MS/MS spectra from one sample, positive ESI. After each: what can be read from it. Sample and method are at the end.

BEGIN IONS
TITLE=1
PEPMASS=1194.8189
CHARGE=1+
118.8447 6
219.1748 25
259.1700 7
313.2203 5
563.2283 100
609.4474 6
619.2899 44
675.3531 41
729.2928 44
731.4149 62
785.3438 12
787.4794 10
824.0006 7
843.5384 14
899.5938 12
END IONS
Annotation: Ion formula probably C73H112NO12+. Estimated probability 0.35.
Fragment ions: m/z 899.5938 C55H81NO9+• | m/z 843.5384 C52H75O9+ | m/z 787.4794 C48H67O9+ | m/z 731.4149 C44H59O9+ | m/z 729.2928 C41H45O12+ | m/z 675.3531 C40H51O9+ | m/z 259.1700 C17H23O2+ | m/z 219.1748 C15H23O+

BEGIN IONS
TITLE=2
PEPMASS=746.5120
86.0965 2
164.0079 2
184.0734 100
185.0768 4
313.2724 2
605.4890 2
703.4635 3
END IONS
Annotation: Ion formula C41H74NNaO7P+; adduct and structure open. Likely class: Glycerophospholipids. This ion alone may not settle the call. Estimated probability 0.95.

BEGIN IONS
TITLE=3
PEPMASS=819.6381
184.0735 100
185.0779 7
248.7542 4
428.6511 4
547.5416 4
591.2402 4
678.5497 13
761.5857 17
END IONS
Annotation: Likely the lipid SM 43:6;O2 (C48H87N2O6P, [M+H]+). Estimated probability 0.76.
Fragment ions: m/z 761.5857 C46H82O6P+ | m/z 184.0735 C5H15NO4P+

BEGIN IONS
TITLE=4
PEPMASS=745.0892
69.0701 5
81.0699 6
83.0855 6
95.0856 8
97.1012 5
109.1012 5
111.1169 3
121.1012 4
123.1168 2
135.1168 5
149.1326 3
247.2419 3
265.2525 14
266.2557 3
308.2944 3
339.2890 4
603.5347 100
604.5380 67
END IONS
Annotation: Small ions: 135.1168 C10H15+, 109.1012 C8H13+, 97.1012 C7H13+, 95.0856 C7H11+, 83.0855 C6H11+, 81.0699 C6H9+. Formula: undetermined. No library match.

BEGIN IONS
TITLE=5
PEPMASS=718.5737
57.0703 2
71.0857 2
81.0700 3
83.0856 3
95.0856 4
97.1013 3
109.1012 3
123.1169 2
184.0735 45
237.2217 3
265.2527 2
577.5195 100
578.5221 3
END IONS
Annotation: Likely the lipid PC O-32:1 (C40H80NO7P, [M+H]+). This scan alone may not settle the call. Estimated probability 0.85.
Fragment ions: m/z 577.5195 C37H69O4+ | m/z 184.0735 C5H15NO4P+

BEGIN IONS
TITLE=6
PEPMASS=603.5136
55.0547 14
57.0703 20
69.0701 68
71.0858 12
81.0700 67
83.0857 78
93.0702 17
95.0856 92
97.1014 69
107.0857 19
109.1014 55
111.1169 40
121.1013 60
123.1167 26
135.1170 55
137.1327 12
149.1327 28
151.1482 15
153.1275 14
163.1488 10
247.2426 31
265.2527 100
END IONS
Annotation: Tentative formulas, best first: C42H67O2+ (100% of fragment height). Assuming C42H67O2+: assigned ions: 265.2527 C18H33O+, 247.2426 C18H31+, 163.1488 C12H19+, 153.1275 C10H17O+, 151.1482 C11H19+, 149.1327 C11H17+, 137.1327 C10H17+, 135.1170 C10H15+, 123.1167 C9H15+, 121.1013 C9H13+, 111.1169 C8H15+, 109.1014 C8H13+, 107.0857 C8H11+, 97.1014 C7H13+, 95.0856 C7H11+, 93.0702 C7H9+, 83.0857 C6H11+, 81.0700 C6H9+, 71.0858 C5H11+, 69.0701 C5H9+, 57.0703 C4H9+, 55.0547 C4H7+. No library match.

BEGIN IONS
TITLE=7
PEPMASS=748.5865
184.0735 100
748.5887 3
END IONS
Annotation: Ion C41H83NO8P+, likely [M+H]+ of C41H82NO8P; structure open. Estimated probability 0.98.
Fragment ions: m/z 748.5887 C41H83NO8P+ precursor | m/z 184.0735 C5H15NO4P+

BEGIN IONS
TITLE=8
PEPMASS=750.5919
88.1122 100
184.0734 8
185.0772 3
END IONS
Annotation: A weak lead: PC 33:0, C41H82NO8P, [M+H]+. What was isolated is the M+2 isotope of that ion. Estimated probability 0.51.

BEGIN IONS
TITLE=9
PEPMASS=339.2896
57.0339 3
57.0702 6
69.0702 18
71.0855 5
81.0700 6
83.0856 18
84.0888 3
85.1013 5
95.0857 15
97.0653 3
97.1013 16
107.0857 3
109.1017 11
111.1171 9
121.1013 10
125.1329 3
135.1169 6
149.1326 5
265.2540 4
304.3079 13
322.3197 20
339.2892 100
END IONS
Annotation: Ion formula C21H39O3+; adduct and structure open. Likely class: Glycerolipids. May be an in-source fragment. Estimated probability 1.00.
Fragment ions: m/z 339.2892 C21H39O3+ precursor | m/z 265.2540 C18H33O+ | m/z 149.1326 C11H17+ | m/z 135.1169 C10H15+ | m/z 125.1329 C9H17+ | m/z 121.1013 C9H13+ | m/z 111.1171 C8H15+ | m/z 109.1017 C8H13+ | m/z 107.0857 C8H11+ | m/z 97.1013 C7H13+ | m/z 97.0653 C6H9O+ | m/z 95.0857 C7H11+ | m/z 85.1013 C6H13+ | m/z 83.0856 C6H11+ | m/z 81.0700 C6H9+ | m/z 71.0855 C5H11+ | m/z 69.0702 C5H9+ | m/z 57.0702 C4H9+ | m/z 57.0339 C3H5O+

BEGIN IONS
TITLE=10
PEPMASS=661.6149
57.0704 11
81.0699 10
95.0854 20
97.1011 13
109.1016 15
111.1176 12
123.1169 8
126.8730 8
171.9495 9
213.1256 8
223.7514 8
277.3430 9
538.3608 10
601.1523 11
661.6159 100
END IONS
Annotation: Ion formula probably C43H81O4+. Likely class: Glycerolipids. Estimated probability 0.85.
Fragment ions: m/z 661.6159 C43H81O4+ precursor | m/z 123.1169 C9H15+ | m/z 111.1176 C8H15+ | m/z 109.1016 C8H13+ | m/z 97.1011 C7H13+ | m/z 95.0854 C7H11+ | m/z 81.0699 C6H9+ | m/z 57.0704 C4H9+

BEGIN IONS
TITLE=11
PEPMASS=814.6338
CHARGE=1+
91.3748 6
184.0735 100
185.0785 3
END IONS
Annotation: Ion C46H89NO8P+, likely [M+H]+ of C46H88NO8P; structure open. Likely class: Glycerophospholipids. Estimated probability 0.97.
Fragment ions: m/z 184.0735 C5H15NO4P+

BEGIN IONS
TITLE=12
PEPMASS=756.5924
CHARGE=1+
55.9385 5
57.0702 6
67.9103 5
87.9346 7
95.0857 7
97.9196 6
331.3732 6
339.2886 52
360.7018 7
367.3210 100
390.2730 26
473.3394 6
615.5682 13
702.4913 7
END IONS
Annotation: Ion formula C43H83NO7P+; adduct and structure open. Likely class: Glycerophospholipids. This scan alone may not settle the call. Estimated probability 0.98.
Fragment ions: m/z 473.3394 C26H50O5P+ | m/z 367.3210 C23H43O3+ | m/z 339.2886 C21H39O3+ | m/z 95.0857 C7H11+ | m/z 57.0702 C4H9+

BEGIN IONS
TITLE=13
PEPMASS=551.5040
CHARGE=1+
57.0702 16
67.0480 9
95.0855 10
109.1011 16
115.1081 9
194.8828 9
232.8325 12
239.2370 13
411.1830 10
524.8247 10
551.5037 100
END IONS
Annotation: Ion formula probably C35H67O4+.

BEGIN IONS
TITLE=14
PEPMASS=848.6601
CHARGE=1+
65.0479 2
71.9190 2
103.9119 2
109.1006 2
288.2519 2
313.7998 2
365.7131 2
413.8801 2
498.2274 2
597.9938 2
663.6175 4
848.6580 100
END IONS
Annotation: Ion formula C48H91NNaO9+; adduct and structure open. This ion alone may not settle the call.

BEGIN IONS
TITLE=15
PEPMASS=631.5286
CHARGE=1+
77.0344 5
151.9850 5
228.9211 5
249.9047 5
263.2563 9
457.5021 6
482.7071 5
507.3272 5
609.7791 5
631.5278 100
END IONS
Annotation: Likely inorganic or metal-containing ion. Estimated probability 0.65.

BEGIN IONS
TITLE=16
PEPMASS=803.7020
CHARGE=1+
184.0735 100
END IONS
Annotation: Ion C46H96N2O6P+, likely [M+H]+ of C46H95N2O6P; structure open. Estimated probability 0.93.
Fragment ions: m/z 184.0735 C5H15NO4P+

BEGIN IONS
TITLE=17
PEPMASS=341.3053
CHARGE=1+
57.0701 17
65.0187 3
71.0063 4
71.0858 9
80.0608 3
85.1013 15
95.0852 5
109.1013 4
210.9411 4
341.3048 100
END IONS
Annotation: Likely the lipid MG 18:0 (C21H42O4, [M+H-H2O]+). Estimated probability 0.88.
Fragment ions: m/z 341.3048 C21H41O3+ precursor | m/z 109.1013 C8H13+ | m/z 95.0852 C7H11+ | m/z 85.1013 C6H13+ | m/z 71.0858 C5H11+ | m/z 57.0701 C4H9+

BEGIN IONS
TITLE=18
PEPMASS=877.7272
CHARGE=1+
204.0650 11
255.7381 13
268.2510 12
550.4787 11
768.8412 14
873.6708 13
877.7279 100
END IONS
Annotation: Ion formula probably C55H98NaO6+. This ion alone may not settle the call.

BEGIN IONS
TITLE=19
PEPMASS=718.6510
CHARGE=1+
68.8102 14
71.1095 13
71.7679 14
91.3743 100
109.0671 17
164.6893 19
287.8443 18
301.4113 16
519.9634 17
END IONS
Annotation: Ion formula probably C49H84NO2+. Some main peaks are unassigned, so the spectrum may be mixed.

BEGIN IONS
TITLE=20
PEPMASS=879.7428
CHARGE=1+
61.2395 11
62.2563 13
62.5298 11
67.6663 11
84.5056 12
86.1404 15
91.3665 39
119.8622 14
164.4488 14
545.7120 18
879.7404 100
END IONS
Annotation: Ion formula probably C55H100NaO6+. This scan alone may not settle the call. Some main peaks are unassigned, so the spectrum may be mixed.

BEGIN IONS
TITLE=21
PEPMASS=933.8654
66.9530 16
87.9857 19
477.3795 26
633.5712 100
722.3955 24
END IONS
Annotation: Ion formula probably C63H113O4+. Some main peaks are unassigned, so the spectrum may be mixed.

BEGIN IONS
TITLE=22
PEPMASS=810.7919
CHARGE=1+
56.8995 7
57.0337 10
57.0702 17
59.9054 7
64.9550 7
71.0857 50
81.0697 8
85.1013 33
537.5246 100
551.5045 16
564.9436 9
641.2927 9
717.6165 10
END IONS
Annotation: Ion formula probably C51H104NO5+.
Fragment ions: m/z 537.5246 C35H69O3+ | m/z 85.1013 C6H13+ | m/z 81.0697 C6H9+ | m/z 71.0857 C5H11+ | m/z 57.0702 C4H9+ | m/z 57.0337 C3H5O+

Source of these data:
Species: Homo sapiens
Mass spectrometer: Thermo Q Exactive Orbitrap
Strain: 22Rv1
Extract: butanol-methanol 1:1
Material: prostate cancer cells
Genotype: THEM6 knockout 1 (CRISPR)
This injection: chromatography: Reversed phase; Acquity CSH C18 (100 x 2.1mm, 1.7um); condition: 22rv1_T6_KO1
Title: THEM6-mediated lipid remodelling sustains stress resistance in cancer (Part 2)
